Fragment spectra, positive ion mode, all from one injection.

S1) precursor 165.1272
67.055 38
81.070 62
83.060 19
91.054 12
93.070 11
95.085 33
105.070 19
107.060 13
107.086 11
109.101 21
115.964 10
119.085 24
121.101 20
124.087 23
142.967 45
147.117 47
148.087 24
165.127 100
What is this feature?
Losses from the precursor: H2O to 147.117, C2H6O to 119.085. By mass alone: 147.117 C11H15+, 124.087 C6H10N3+, 121.101 C9H13+, 119.085 C9H11+, 109.101 C8H13+, 107.086 C8H11+, 107.060 C6H7N2+, 105.070 C8H9+, 95.085 C7H11+, 93.070 C7H9+, 91.054 C7H7+, 81.070 C6H9+, 67.055 C5H7+. No formula scored well. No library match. RT = 6.7 min

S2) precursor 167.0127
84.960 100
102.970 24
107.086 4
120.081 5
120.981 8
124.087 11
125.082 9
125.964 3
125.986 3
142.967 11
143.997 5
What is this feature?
Reads as calcium adduct ion (CaC5H7N2O2+). RT = 6.7 min

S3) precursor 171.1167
55.018 9
55.055 100 C4H7+ loss of C9H8
67.055 22 C5H7+ loss of C8H8
69.070 19 C5H9+ loss of C8H6
72.045 41
79.054 20 C6H7+ loss of C7H8
81.070 22 C6H9+ loss of C7H6
83.086 62 C6H11+ loss of C7H4
89.071 47
93.070 8 C7H9+ loss of C6H6
97.101 77
107.085 18 C8H11+ loss of C5H4
125.096 16
129.070 28 C10H9+ loss of C3H6
143.085 17 C11H11+ loss of C2H4
148.977 14
152.071 15
171.117 92 precursor
Best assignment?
Best ion formula, uncertain: C13H15+. RT = 6.6 min

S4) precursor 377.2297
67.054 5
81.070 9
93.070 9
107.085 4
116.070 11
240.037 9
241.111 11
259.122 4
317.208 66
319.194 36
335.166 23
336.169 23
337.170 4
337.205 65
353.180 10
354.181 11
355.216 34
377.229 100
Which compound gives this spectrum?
Best ion formula, uncertain: C20H34NaO5+. This ion alone may not settle the call. Much of the strong signal is not assigned to this ion. RT = 6.5 min

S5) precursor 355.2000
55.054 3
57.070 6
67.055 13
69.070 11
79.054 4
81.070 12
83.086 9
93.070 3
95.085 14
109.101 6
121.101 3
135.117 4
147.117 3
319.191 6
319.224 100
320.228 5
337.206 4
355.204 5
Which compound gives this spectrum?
Losses from the precursor: HCl to 319.224. By mass alone: 109.101 C8H13+, 95.085 C7H11+, 83.086 C6H11+, 81.070 C6H9+, 69.070 C5H9+, 67.055 C5H7+, 57.070 C4H9+. No formula scored well. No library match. RT = 6.7 min

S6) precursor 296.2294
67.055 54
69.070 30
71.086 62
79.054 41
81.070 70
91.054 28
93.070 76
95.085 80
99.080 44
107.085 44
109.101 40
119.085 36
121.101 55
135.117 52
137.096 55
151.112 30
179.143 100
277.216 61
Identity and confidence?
A weak lead: FA 18:3;O, C18H30O3, [M+H]+. The selected precursor is its M+1 isotope peak. RT = 6.5 min

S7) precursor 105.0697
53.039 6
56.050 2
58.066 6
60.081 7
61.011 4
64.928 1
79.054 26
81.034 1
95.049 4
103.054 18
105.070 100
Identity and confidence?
Composition C8H9+; not identified further. RT = 6.6 min

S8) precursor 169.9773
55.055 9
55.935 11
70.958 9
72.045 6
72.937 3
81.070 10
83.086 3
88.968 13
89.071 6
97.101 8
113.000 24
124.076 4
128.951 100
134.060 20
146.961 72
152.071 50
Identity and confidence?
Reads as inorganic or metal-containing ion. RT = 6.8 min

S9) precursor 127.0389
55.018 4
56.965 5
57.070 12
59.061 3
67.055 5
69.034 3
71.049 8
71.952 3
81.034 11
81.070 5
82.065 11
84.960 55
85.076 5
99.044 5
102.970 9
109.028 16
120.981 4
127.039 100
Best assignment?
Best ion formula, uncertain: C6H7O3+. RT = 6.8 min

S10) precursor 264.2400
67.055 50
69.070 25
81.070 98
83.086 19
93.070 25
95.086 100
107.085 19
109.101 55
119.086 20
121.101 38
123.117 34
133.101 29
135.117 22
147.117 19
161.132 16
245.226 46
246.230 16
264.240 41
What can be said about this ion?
Ion C18H31O+, likely [M+H-H2O]+ of C18H32O2; structure open. The selected precursor is its M+1 isotope peak. RT = 6.8 min

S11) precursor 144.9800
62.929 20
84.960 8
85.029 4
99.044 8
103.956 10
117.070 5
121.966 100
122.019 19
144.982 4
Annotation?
Reads as inorganic or metal-containing ion. RT = 6.8 min

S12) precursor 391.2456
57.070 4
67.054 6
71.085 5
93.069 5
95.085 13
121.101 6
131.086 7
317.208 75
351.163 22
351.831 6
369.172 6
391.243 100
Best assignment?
By mass alone: 131.086 C10H11+, 121.101 C9H13+, 95.085 C7H11+, 71.085 C5H11+, 67.054 C5H7+, 57.070 C4H9+. No formula scored well. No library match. RT = 6.8 min

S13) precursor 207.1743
67.055 20 C5H7+ loss of C9H16O
81.070 34 C6H9+ loss of C8H14O
84.960 73
91.054 20 C7H7+ loss of C7H16O
93.070 23 C7H9+ loss of C7H14O
95.085 42 C7H11+ loss of C7H12O
105.070 21 C8H9+ loss of C6H14O
107.085 27 C8H11+ loss of C6H12O
109.101 36 C8H13+ loss of C6H10O
115.964 68
119.086 24 C9H11+ loss of C5H12O
121.101 20 C9H13+ loss of C5H10O
133.101 46 C10H13+ loss of C4H10O
143.996 20
147.117 51 C11H15+ loss of C3H8O
165.113 19
189.164 72 C14H21+ loss of H2O
207.174 100 precursor
What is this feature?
Composition C14H23O+; not identified further. RT = 6.7 min

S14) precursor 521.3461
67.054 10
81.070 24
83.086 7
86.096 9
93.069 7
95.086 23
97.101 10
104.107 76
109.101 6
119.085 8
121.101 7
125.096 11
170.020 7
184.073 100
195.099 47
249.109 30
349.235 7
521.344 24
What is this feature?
By mass alone: 125.096 C8H13O+, 121.101 C9H13+, 119.085 C9H11+, 109.101 C8H13+, 104.107 C5H14NO+, 97.101 C7H13+, 95.086 C7H11+, 93.069 C7H9+, 86.096 C5H12N+, 83.086 C6H11+, 81.070 C6H9+, 67.054 C5H7+. No formula scored well. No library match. RT = 6.7 min

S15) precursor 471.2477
57.034 2 C3H5O+
67.055 10 C5H7+
69.070 4 C5H9+
81.070 15 C6H9+
83.049 2 C5H7O+
93.070 4 C7H9+
95.086 14 C7H11+
105.070 3 C8H9+
107.085 4 C8H11+
109.101 8 C8H13+
119.085 3 C9H11+
121.100 2 C9H13+
134.982 42 CH5NaO4P+
209.018 8 C4H11NaO6P+
337.272 10
377.265 7 C21H38NaO4+ loss of CH3O3P
453.239 2 C22H39NaO6P+ loss of H2O
471.248 100 precursor
What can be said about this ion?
[M+Na]+ of C22H41O7P; a weak lead is CCCCCC=CCC=CCCCCCCCC(=O)OCC(O)COP(=O)(O)OC or something close to it. RT = 6.6 min.
Possible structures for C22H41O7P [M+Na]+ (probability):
  CCCCCC=CCC=CCCCCCCCC(=O)OCC(O)COP(=O)(O)OC 56%
  CCCCCC=CCC=CCCCCCCCC(=O)OC(CO)COP(=O)(O)OC (in silico) 4%
  not listed 40%

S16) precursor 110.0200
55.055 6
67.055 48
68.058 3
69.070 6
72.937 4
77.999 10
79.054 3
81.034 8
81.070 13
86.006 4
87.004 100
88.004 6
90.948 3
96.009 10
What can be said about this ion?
No formula scored well. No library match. RT = 6.7 min

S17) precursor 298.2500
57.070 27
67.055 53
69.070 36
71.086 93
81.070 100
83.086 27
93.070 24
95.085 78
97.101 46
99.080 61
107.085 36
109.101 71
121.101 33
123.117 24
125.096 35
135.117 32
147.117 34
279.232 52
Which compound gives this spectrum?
By mass alone: 147.117 C11H15+, 135.117 C10H15+, 125.096 C8H13O+, 123.117 C9H15+, 121.101 C9H13+, 109.101 C8H13+, 107.085 C8H11+, 99.080 C6H11O+, 97.101 C7H13+, 95.085 C7H11+, 93.070 C7H9+, 83.086 C6H11+, 81.070 C6H9+, 71.086 C5H11+, 69.070 C5H9+, 67.055 C5H7+, 57.070 C4H9+. No formula scored well. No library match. RT = 6.8 min

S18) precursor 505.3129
55.055 6 C4H7+
67.054 24 C5H7+
81.070 17 C6H9+
83.086 6 C6H11+
93.070 8 C7H9+
95.085 9 C7H11+
97.101 16 C7H13+
107.086 5 C8H11+
109.101 19 C8H13+
119.086 5 C9H11+
125.096 7 C8H13O+
131.085 6 C10H11+
135.117 6 C10H15+
189.112 6 C9H17O4+
211.094 16 C9H16NaO4+
227.089 7 C9H16NaO5+
317.210 28 C20H29O3+ loss of C7H17NaO4
505.311 100 precursor
What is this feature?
Ion C27H46NaO7+, likely [M+Na]+ of C27H46O7; structure open. RT = 6.7 min

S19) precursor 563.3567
67.055 16 C5H7+
71.086 5 C5H11+
81.070 20 C6H9+
93.070 5 C7H9+
95.086 19 C7H11+
97.101 6 C7H13+
123.116 5 C9H15+
129.944 4
211.094 25 C9H16NaO4+
267.120 24 C12H20NaO5+
268.124 17
289.134 4
353.066 5
365.909 5
545.344 27 C30H50NaO7+ loss of H2O
563.357 100 precursor
Which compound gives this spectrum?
Best ion formula, uncertain: C30H52NaO8+. This scan alone may not settle the call. RT = 6.7 min

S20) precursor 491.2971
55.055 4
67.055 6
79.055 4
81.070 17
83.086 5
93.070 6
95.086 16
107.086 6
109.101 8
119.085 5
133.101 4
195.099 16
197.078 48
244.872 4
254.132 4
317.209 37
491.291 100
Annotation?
By mass alone: 133.101 C10H13+, 119.085 C9H11+, 109.101 C8H13+, 107.086 C8H11+, 95.086 C7H11+, 93.070 C7H9+, 83.086 C6H11+, 81.070 C6H9+, 79.055 C6H7+, 67.055 C5H7+, 55.055 C4H7+. Ranked ion formulas (unconfirmed): C26H44NaO7+ 0.38. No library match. RT = 6.6 min

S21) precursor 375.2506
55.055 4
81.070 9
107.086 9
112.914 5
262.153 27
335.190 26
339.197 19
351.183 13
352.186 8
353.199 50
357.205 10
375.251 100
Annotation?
Composition C21H36NaO4+; not identified further. This ion alone may not settle the call. RT = 6.8 min

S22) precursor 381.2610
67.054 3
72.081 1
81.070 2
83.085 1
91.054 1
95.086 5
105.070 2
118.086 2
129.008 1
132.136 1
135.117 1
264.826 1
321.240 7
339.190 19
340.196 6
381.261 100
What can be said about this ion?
Composition C20H38NaO5+; not identified further. This ion alone may not settle the call. RT = 6.6 min

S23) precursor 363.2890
57.070 49 C4H9+
67.055 12 C5H7+
69.070 10 C5H9+
71.086 36 C5H11+
81.070 24 C6H9+
85.065 30 C5H9O+
93.070 10 C7H9+
95.086 10 C7H11+
97.101 8 C7H13+
99.081 12 C6H11O+
109.102 11 C8H13+
131.086 8 C10H11+
165.128 31 C11H17O+ loss of C12H22O2
207.174 9 C14H23O+ loss of C9H16O2
226.022 33
261.222 28 C18H29O+ loss of C5H10O2
345.278 28 C23H37O2+ loss of H2O
363.291 100 precursor
What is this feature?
Best ion formula, uncertain: C23H39O3+. RT = 6.6 min

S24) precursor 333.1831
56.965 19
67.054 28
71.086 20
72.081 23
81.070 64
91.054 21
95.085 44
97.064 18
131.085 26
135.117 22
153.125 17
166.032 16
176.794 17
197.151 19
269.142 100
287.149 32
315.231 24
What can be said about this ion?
By mass alone: 135.117 C10H15+, 131.085 C10H11+, 95.085 C7H11+, 91.054 C7H7+, 81.070 C6H9+, 72.081 C4H10N+, 71.086 C5H11+, 67.054 C5H7+. No formula scored well. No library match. RT = 6.7 min

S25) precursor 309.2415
55.055 31 C4H7+
67.054 44 C5H7+
69.070 37 C5H9+
71.086 34 C5H11+
79.054 40 C6H7+
81.070 76 C6H9+
83.086 46 C6H11+
93.070 64 C7H9+
95.085 58 C7H11+
97.065 36 C6H9O+
97.101 30 C7H13+
99.080 32 C6H11O+
107.085 46 C8H11+
109.101 32 C8H13+
135.117 31 C10H15+ loss of C9H18O3
277.216 60 C18H29O2+ loss of CH4O
291.195 42
309.242 100 precursor
What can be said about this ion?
A weak lead: FA 18:3;O methyl ester, C19H32O3, [M+H]+. RT = 6.5 min

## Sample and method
Source given for the study: C57BL/6N
Acquired on: Q Exactive
Sample: time: pre sleep deprivation; method: C18 reverse phase, positive mode, Q Exactive; material: control food; extract: methanol-water (1:1); latitude and longitude as deposited: 42.06 N, 87.67 W
Title: ONR Primary - Stool
Tags: sleep, GNPS, ONR, Stool, Metabolomics
